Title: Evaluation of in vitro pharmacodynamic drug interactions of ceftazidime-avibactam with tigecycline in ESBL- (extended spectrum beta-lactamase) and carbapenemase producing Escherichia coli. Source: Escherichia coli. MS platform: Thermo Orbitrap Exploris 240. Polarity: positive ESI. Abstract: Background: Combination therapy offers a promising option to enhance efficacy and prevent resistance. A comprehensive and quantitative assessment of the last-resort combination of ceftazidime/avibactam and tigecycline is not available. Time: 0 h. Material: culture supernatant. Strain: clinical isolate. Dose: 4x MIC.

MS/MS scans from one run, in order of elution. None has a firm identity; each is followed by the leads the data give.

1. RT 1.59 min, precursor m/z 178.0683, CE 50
178.0685 100 precursor
176.0525 2
163.0444 2 C9H9NS+•
145.0887 2 C10H11N+•
150.0369 2 C8H8NS+ (C2H4 lost)
132.0802 1 C9H10N+ (CH2S lost)
134.0963 1 C9H12N+ (CS lost)
144.0805 1 C10H10N+ (H2S lost)
95.0608 1
136.0213 1 C7H6NS+ (C3H6 lost)
-> Ion formula C10H12NS+; adduct and structure open. Estimated probability 0.98.

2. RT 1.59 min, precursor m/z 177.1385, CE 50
177.1386 100 precursor
134.0961 8 C9H12N+ (C2H5N lost)
149.1069 5 C9H13N2+ (C2H4 lost)
-> C11H17N2+; most likely C11H16N2 as [M+H]+. No structure assigned. Estimated probability 0.86.

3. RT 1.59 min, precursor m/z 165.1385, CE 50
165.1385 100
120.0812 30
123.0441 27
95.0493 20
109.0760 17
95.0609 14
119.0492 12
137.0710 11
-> Best ion formula, uncertain: C10H17N2+.

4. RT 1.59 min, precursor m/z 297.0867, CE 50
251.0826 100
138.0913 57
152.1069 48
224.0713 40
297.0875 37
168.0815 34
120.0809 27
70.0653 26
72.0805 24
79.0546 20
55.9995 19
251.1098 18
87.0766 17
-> C16H13N2O4+; most likely C16H12N2O4 as [M+H]+. No structure assigned. The spectrum may be mixed.

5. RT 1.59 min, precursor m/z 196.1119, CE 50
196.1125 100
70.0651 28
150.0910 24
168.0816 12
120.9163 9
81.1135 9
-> Best ion formula, uncertain: C14H14N+.

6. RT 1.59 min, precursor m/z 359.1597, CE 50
72.0806 100 C4H10N+
86.0962 48 C5H12N+
70.0650 35 C4H8N+
97.0283 30 C5H5O2+
166.0863 27 C9H12NO2+
118.0860 24 C5H12NO2+
100.0393 16 C4H6NO2+
69.0699 14 C5H9+
101.0235 12 C4H5O3+
55.0543 11 C4H7+
196.0961 9 C10H14NO3+
214.1077 9 C10H16NO4+
120.0808 9 C8H10N+
128.0334 7 C5H6NO3+
112.1121 7 C7H14N+
359.1605 7 precursor
168.1022 6 C9H14NO2+
339.0169 6
-> C19H23N2O5+; most likely C19H22N2O5 as [M+H]+. No structure assigned. A better scan would help confirm this. Estimated probability 0.89. The spectrum may be mixed.

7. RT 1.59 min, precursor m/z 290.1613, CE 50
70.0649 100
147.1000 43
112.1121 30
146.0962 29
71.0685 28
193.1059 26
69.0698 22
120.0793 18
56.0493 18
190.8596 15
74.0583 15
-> C13H25N2O3S+; most likely C13H24N2O3S as [M+H]+. No structure assigned. What was isolated is the M+1 isotope of that ion. Estimated probability 0.73.

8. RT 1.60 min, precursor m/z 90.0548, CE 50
44.0494 100 C2H6N+ (CH2O2 lost)
90.0548 6 precursor
-> [M+H]+ of C3H7NO2; best candidate, uncertain: Alanine, CC(N)C(=O)O. Estimated probability 0.51.
Ranked candidates for C3H7NO2 [M+H]+: Alanine, CC(N)C(=O)O, p=0.51; Sarcosine, CNCC(=O)O, p=0.13; not listed, p=0.36

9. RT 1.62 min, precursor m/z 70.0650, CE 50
70.0650 100 precursor
43.0541 1 C3H7+ (HCN lost)
68.0494 1
41.0385 1 C3H5+ (CH3N lost)
-> Ion formula C4H8N+; adduct and structure open. Estimated probability 0.99.

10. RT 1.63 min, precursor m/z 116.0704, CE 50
70.0650 100 C4H8N+ (CH2O2 lost)
116.0705 22 precursor
-> C5H10NO2+; most likely C5H9NO2 as [M+H]+. No structure assigned. Class: Carboxylic acids and derivatives. A better scan would help confirm this. Estimated probability 0.78.
Ranked candidates for C5H9NO2 [M+H]+: Proline, O=C(O)C1CCCN1, p=0.33; not listed, p=0.67

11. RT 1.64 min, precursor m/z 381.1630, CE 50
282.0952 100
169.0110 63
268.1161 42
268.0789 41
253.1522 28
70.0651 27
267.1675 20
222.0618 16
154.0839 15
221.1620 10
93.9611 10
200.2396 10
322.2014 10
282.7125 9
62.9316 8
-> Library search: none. Tentative formulas, best first: C16H26N2NaO7+, score 0.29. Low-mass fragments fit 70.0651 C4H8N+. Often a marker: 70.0651 (proline immonium); isomers are possible.

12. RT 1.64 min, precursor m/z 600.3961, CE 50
86.0965 100 C5H12N+
70.0650 53 C4H8N+
98.0602 30 C5H8NO+
126.0552 21 C6H8NO2+
72.0809 19 C4H10N+
399.4573 16
88.0948 15
65.9090 14
-> Best ion formula, uncertain: C29H54N5O8+. This spectrum alone may not be enough to confirm it. Estimated probability 0.54.

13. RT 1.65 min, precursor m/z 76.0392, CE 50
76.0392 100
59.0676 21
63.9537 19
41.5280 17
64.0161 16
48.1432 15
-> Best ion formula, uncertain: C2H6NO2+.

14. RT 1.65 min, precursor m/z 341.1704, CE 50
72.0807 100 C4H10N+
86.0963 49 C5H12N+
70.0651 48 C4H8N+
152.0708 21 C8H10NO2+
55.0542 19 C4H7+
84.0807 16 C5H10N+
69.0697 15 C5H9+
182.0813 15 C9H12NO3+
96.0808 12 C6H10N+
98.0966 10 C6H12N+
114.0552 10 C5H8NO2+
182.1179 7 C10H16NO2+
71.0686 5
85.0843 5
100.0389 5 C4H6NO2+
214.1084 4
99.1002 4
84.0753 3
-> Best ion formula, uncertain: C16H25N2O6+. Estimated probability 0.70.

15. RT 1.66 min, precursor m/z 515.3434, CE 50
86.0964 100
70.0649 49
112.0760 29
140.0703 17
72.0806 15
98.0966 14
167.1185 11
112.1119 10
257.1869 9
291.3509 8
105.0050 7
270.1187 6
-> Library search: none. No formula scored well. Low-mass fragments fit 140.0703 C7H10NO2+, 112.1119 C7H14N+, 112.0760 C6H10NO+, 98.0966 C6H12N+, 86.0964 C5H12N+, 72.0806 C4H10N+, 70.0649 C4H8N+. Often a marker: 86.0964 (leucine or isoleucine immonium), 70.0649 (proline immonium); isomers are possible.

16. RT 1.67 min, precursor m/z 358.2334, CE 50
86.0964 100 C5H12N+
112.1120 94 C7H14N+
199.1442 70 C10H19N2O2+
58.0651 38 C3H8N+
69.0697 31 C5H9+
213.1599 29 C11H21N2O2+
100.0756 27 C5H10NO+
86.0600 26 C4H8NO+
72.0807 20 C4H10N+
70.0651 17 C4H8N+
98.0966 17 C6H12N+
169.1339 16 C9H17N2O+
165.1019 14 C9H13N2O+
56.0493 11 C3H6N+
84.0443 11 C4H6NO+
155.1177 11 C8H15N2O+
82.0652 9 C5H8N+
84.0808 7 C5H10N+
-> C17H32N3O5+; most likely C17H31N3O5 as [M+H]+. No structure assigned. Estimated probability 0.82.

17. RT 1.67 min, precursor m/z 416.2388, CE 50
257.1496 100 C12H21N2O4+
58.0651 76 C3H8N+
86.0963 73 C5H12N+
211.1441 56 C11H19N2O2+
98.0600 43 C5H8NO+
167.1178 42 C9H15N2O+
56.0495 33 C3H6N+
70.0649 30 C4H8N+
213.1239 29 C10H17N2O3+
112.1118 29 C7H14N+
69.0699 24 C5H9+
183.1494 21 C10H19N2O+
158.1177 20 C8H16NO2+
132.1021 18 C6H14NO2+
169.1344 15 C9H17N2O+
98.0963 14 C6H12N+
141.1388 13 C8H17N2+
72.0809 13 C4H10N+
-> Best ion formula, uncertain: C19H34N3O7+. Estimated probability 0.55.

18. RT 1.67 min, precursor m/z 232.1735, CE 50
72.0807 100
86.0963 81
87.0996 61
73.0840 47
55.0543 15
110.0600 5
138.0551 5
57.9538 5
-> Tentatively ValylIsoleucine, CCC(C)C(NC(=O)C(N)C(C)C)C(=O)O or a related isomer (C11H22N2O3, [M+H]+). Class: Carboxylic acids and derivatives. What was isolated is the M+1 isotope of that ion. Estimated probability 0.51.

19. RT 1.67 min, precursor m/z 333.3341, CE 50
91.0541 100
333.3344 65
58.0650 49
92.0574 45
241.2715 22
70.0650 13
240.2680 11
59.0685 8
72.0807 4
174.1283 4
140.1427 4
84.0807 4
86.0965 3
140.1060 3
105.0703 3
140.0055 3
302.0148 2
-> Ion formula C23H42N+; adduct and structure open. What was isolated is the M+1 isotope of that ion. Estimated probability 0.98.

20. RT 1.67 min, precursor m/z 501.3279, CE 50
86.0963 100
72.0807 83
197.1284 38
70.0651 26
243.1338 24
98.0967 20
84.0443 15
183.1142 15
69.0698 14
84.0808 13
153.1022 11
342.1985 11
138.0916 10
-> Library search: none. Tentative formulas, best first: C24H45N4O7+, score 0.36. Low-mass fragments fit 153.1022 C8H13N2O+, 138.0916 C8H12NO+, 98.0967 C6H12N+, 86.0963 C5H12N+, 84.0808 C5H10N+, 84.0443 C4H6NO+, 72.0807 C4H10N+, 70.0651 C4H8N+, 69.0698 C5H9+. Often a marker: 86.0963 (leucine or isoleucine immonium), 84.0443 (glutamate or glutamine fragment), 70.0651 (proline immonium); isomers are possible.

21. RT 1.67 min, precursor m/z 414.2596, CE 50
86.0964 100 C5H12N+
156.1020 49 C8H14NO2+
69.0697 39 C5H9+
112.1120 31 C7H14N+
72.0807 28 C4H10N+
70.0651 24 C4H8N+
110.0964 10 C7H12N+
269.1863 8 C14H25N2O3+
88.0394 8 C3H6NO2+
98.0965 7 C6H12N+
225.1968 7 C13H25N2O+
140.1434 6 C9H18N+
55.0542 5 C4H7+
126.1277 4 C8H16N+
71.0683 3
56.0496 3
142.0849 3
255.1130 3
-> Best ion formula, uncertain: C20H36N3O6+. Estimated probability 0.69.

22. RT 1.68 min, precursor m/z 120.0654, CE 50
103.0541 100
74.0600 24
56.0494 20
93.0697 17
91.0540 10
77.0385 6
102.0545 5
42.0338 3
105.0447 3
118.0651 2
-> Ion formula C4H10NO3+; adduct and structure open.

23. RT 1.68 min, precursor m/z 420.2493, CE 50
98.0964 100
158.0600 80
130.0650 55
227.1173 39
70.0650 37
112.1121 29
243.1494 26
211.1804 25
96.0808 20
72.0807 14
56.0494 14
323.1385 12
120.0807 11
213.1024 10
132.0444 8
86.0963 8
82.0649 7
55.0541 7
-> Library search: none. Tentative formulas, best first: C22H34N3O5+, score 0.48. Low-mass fragments fit 130.0650 C9H8N+, 120.0807 C8H10N+, 112.1121 C7H14N+, 98.0964 C6H12N+, 96.0808 C6H10N+, 86.0963 C5H12N+, 82.0649 C5H8N+, 72.0807 C4H10N+, 70.0650 C4H8N+, 56.0494 C3H6N+, 55.0541 C4H7+. Often a marker: 130.0650 (indole methylene), 70.0650 (proline immonium); isomers are possible.

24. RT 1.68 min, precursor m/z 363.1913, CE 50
186.0912 100 C12H12NO+
188.1431 85 C13H18N+
70.0650 76 C4H8N+
120.0807 70 C8H10N+
172.0757 60 C11H10NO+
154.0650 56 C11H8N+
105.0699 53 C8H9+
86.0963 49 C5H12N+
250.1076 44 C13H16NO4+
91.0542 42 C7H7+
84.0805 38 C5H10N+
152.1068 37 C9H14NO+
170.0796 35
72.0807 33 C4H10N+
170.1170 33 C9H16NO2+
170.0600 31 C11H8NO+
132.0804 30 C9H10N+
204.1030 28
-> Best ion formula, uncertain: C19H27N2O5+. Estimated probability 0.82.

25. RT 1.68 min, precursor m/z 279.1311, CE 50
120.0807 100 C8H10N+
86.0964 29 C5H12N+
70.0651 10 C4H8N+
103.0542 8 C8H7+
93.0697 3
166.0862 2
167.0812 2
-> C12H20N2NaO4+; most likely C12H20N2O4 as [M+Na]+. No structure assigned. Another ion of the same compound would help confirm this. Estimated probability 0.77. The spectrum may be mixed.
